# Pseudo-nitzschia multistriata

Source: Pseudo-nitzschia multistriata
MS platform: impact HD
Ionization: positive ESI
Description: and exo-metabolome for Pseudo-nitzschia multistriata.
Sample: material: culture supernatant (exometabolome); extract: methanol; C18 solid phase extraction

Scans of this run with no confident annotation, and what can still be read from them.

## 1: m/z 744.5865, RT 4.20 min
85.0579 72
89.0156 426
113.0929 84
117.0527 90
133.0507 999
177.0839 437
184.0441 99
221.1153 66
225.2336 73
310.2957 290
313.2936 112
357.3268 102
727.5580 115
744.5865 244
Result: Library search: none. Formula: undetermined. Losses from the precursor: NH3 to 727.5580. Fragments with one fitting formula: 133.0507 C6H5N4+.

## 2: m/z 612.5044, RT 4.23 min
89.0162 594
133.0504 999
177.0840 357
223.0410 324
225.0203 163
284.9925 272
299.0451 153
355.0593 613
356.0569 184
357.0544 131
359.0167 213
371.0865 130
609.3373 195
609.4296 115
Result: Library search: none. Formula: undetermined. Fragments with one fitting formula: 133.0504 C6H5N4+.

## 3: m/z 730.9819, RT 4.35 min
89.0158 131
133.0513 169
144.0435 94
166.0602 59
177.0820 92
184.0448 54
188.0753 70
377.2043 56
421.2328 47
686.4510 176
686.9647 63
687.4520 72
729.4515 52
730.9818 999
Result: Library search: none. Formula: undetermined. Fragments with one fitting formula: 133.0513 C6H5N4+.
